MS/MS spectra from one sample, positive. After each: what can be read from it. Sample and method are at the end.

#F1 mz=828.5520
67.0548 : 102 [C5H7+]
69.0704 : 42 [C5H9+]
71.0735 : 77
71.0861 : 61 [C5H11+]
79.0548 : 74 [C6H7+]
81.0704 : 48 [C6H9+]
85.1017 : 47 [C6H13+]
86.0970 : 613 [C5H12N+]
91.0548 : 93 [C7H7+]
92.0599 : 40
93.0703 : 62 [C7H9+]
95.0860 : 96 [C7H11+]
105.0703 : 49 [C8H9+]
117.0700 : 39 [C9H9+]
131.0857 : 51 [C10H11+]
146.9817 : 815 [C2H5NaO4P+]
184.0734 : 71
188.0074 : 36
623.5021 : 43
645.4847 : 353 [C34H71NaO7P+]
769.4776 : 392
828.5511 : 1000 [C46H80NNaO8P+ (precursor)]
Interpretation: Likely formula C46H80NO8P ([M+Na]+, ion C46H80NNaO8P+). Class: Glycerophospholipids. (p = 0.83). Collision energy 30.

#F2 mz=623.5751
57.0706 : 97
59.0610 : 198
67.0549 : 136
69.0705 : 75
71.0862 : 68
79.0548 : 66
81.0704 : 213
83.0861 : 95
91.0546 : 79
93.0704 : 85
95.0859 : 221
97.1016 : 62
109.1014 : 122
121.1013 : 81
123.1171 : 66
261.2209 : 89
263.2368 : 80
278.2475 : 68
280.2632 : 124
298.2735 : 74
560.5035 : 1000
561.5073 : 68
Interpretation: By mass alone: 123.1171 C9H15+, 121.1013 C9H13+, 109.1014 C8H13+, 97.1016 C7H13+, 95.0859 C7H11+, 93.0704 C7H9+, 91.0546 C7H7+, 83.0861 C6H11+, 81.0704 C6H9+, 79.0548 C6H7+, 71.0862 C5H11+, 69.0705 C5H9+, 67.0549 C5H7+, 59.0610 C2H7N2+, 57.0706 C4H9+. Collision energy 30.

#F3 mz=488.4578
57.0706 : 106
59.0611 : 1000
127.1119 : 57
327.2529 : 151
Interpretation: By mass alone: 127.1119 C8H15O+, 59.0611 C2H7N2+, 57.0706 C4H9+. Ranked ion formulas (unconfirmed): C31H58N3O+ (48% of fragment height). Collision energy 30.

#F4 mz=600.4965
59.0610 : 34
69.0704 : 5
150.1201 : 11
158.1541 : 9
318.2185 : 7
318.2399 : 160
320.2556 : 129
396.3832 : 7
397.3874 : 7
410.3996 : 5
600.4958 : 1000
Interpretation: By mass alone: 158.1541 C9H20NO+, 59.0610 C2H7N2+. Collision energy 30.

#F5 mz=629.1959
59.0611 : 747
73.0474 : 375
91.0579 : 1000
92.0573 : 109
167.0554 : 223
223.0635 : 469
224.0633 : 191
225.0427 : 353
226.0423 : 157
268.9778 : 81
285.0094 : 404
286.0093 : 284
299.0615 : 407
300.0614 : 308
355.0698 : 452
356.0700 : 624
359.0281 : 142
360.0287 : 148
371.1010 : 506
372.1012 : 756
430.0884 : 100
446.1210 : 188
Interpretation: By mass alone: 59.0611 C2H7N2+. Collision energy 30.

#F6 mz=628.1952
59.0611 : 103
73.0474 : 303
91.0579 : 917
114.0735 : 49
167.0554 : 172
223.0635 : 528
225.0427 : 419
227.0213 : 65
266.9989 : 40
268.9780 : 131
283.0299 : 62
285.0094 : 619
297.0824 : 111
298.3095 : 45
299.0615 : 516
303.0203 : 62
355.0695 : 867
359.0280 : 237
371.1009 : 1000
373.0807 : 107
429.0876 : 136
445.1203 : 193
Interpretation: Likely siloxane background ion. (p = 0.95). Collision energy 30.

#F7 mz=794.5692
60.0814 : 37
86.0970 : 178 [C5H12N+]
124.9999 : 90 [C2H6O4P+]
184.0732 : 1000 [C5H15NO4P+]
794.5692 : 146 [C45H81NO8P+ (precursor)]
Interpretation: Best ion formula, uncertain: C45H81NO8P+. (p = 0.62). Collision energy 30.

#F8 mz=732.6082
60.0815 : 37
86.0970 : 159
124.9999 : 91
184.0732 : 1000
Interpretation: Best ion formula, uncertain: C41H84N2O6P+. What was isolated is the M+1 isotope of that ion. (p = 0.85). Collision energy 30.

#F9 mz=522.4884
55.0549 : 98 [C4H7+]
57.0706 : 147 [C4H9+]
67.0548 : 170 [C5H7+]
69.0705 : 240 [C5H9+]
71.0861 : 161 [C5H11+]
81.0704 : 335 [C6H9+]
83.0861 : 188 [C6H11+]
85.1016 : 66 [C6H13+]
95.0860 : 348 [C7H11+]
97.1016 : 105 [C7H13+]
107.0857 : 60 [C8H11+]
109.1014 : 194 [C8H13+]
121.1015 : 65 [C9H13+]
123.1170 : 91 [C9H15+]
245.2263 : 135 [C18H29+]
263.2365 : 217
266.2840 : 78
280.2632 : 256
284.2945 : 1000
298.2736 : 71
504.5132 : 62
522.4863 : 440 [C33H64NO3+ (precursor)]
Interpretation: Best ion formula, uncertain: C33H64NO3+. (p = 0.64). Collision energy 30.

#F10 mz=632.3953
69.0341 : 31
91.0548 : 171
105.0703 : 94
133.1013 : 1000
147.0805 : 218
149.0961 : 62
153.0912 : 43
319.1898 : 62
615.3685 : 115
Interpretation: Ranked ion formulas (unconfirmed): C39H54NO6+ (92% of fragment height). If C39H54NO6+: fragment formulas: 615.3685 C39H51O6+, 153.0912 C9H13O2+, 149.0961 C10H13O+, 147.0805 C10H11O+, 133.1013 C10H13+, 105.0703 C8H9+, 91.0548 C7H7+. Collision energy 30.

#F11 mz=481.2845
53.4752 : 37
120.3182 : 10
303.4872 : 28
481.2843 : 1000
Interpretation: The ion is C28H43NaO3P+. Another ion of the same compound would help confirm this. Collision energy 30.

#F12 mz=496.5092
57.0706 : 117 [C4H9+]
58.0658 : 56 [C3H8N+]
71.0862 : 84 [C5H11+]
85.1017 : 35
95.0858 : 31
212.2372 : 1000 [C14H30N+]
230.2477 : 321 [C14H32NO+]
240.2682 : 123
258.2791 : 40
283.2629 : 48
311.2941 : 480
496.5086 : 885 [C32H66NO2+ (precursor)]
Interpretation: Best ion formula, uncertain: C32H66NO2+. (p = 0.82). Collision energy 30.

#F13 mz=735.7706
256.2637 : 69 [C16H34NO+]
368.3889 : 1000 [C24H50NO+]
Interpretation: [2M+H]+ of C24H49NO; a weak lead is N-octylhexadecanamide, CCCCCCCCCCCCCCCC(=O)NCCCCCCCC or something close to it. Class: Fatty Acyls. Another ion of the same compound would help confirm this. (p = 0.51). Collision energy 30.

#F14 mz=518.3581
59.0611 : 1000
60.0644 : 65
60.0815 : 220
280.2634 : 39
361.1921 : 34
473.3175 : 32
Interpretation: By mass alone: 60.0815 C3H10N+, 59.0611 C2H7N2+. Collision energy 30.

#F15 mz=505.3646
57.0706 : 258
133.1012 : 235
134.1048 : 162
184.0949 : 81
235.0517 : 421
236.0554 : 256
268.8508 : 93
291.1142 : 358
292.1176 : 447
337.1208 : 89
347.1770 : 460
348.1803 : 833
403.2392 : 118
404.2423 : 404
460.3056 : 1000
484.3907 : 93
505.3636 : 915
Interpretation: By mass alone: 133.1012 C10H13+, 57.0706 C4H9+. Collision energy 30.

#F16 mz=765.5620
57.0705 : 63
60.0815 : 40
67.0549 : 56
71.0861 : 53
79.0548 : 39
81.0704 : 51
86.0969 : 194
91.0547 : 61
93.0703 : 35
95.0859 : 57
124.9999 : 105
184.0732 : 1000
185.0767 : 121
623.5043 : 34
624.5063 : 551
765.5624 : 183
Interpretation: Probably PC O-36:6, C44H78NO7P, as [M+H]+. What was isolated is the M+1 isotope of that ion. (p = 0.81). Collision energy 30.

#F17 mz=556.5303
55.0549 : 152 [C4H7+]
57.0705 : 159 [C4H9+]
59.0609 : 39
67.0548 : 133 [C5H7+]
69.0705 : 430 [C5H9+]
71.0861 : 87 [C5H11+]
81.0704 : 249 [C6H9+]
83.0860 : 204 [C6H11+]
85.1017 : 45 [C6H13+]
95.0860 : 134 [C7H11+]
97.1015 : 52 [C7H13+]
109.1014 : 55 [C8H13+]
123.1168 : 40 [C9H15+]
128.1437 : 41 [C8H18N+]
158.1538 : 1000 [C9H20NO+]
172.1695 : 38
186.1852 : 352 [C11H24NO+]
200.2006 : 64 [C12H26NO+]
300.2897 : 49
396.3832 : 980
396.4132 : 39
424.4149 : 221
Interpretation: Tentatively the lipid Cer 34:0;O3 (C34H69NO4, [M+H]+). (p = 0.56). Collision energy 30.

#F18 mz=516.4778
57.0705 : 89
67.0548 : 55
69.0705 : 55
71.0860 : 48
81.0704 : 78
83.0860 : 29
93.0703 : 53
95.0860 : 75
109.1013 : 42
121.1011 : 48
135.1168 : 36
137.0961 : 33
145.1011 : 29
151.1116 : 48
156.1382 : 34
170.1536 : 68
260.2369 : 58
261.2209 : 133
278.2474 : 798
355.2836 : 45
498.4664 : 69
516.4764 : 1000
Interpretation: Best ion formula, uncertain: C34H62NO2+. Collision energy 30.

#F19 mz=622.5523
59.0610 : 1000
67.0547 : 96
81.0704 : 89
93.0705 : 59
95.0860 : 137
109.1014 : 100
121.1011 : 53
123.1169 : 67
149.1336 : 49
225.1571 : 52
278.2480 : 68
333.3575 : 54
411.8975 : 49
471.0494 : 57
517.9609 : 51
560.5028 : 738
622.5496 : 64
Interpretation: By mass alone: 123.1169 C9H15+, 121.1011 C9H13+, 109.1014 C8H13+, 95.0860 C7H11+, 93.0705 C7H9+, 81.0704 C6H9+, 67.0547 C5H7+, 59.0610 C2H7N2+. Collision energy 30.

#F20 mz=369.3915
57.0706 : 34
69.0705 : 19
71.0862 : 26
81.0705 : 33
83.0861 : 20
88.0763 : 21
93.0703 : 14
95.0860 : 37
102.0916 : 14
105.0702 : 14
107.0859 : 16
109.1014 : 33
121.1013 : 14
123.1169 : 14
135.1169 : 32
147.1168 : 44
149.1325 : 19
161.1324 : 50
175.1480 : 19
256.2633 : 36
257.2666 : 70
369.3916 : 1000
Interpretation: Likely formula C24H49NO ([M+H]+, ion C24H50NO+). What was isolated is the M+1 isotope of that ion. (p = 0.71). Collision energy 30.

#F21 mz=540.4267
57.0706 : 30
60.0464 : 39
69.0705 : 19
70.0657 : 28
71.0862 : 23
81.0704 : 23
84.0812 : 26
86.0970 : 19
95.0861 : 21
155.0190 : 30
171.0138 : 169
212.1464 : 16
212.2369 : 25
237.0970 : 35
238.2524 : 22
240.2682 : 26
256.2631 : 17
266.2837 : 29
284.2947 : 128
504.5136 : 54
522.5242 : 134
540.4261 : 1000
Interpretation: By mass alone: 95.0861 C7H11+, 86.0970 C5H12N+, 84.0812 C5H10N+, 81.0704 C6H9+, 71.0862 C5H11+, 70.0657 C4H8N+, 69.0705 C5H9+, 57.0706 C4H9+. Often a marker: 84.0812 (lysine or pipecolate immonium), 70.0657 (proline immonium); isomers are possible. Collision energy 30.

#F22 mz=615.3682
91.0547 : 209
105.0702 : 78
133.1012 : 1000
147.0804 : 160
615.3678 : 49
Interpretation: By mass alone: 133.1012 C10H13+, 105.0702 C8H9+, 91.0547 C7H7+. Often a marker: 91.0547 (benzyl or tropylium); isomers are possible. Collision energy 30.
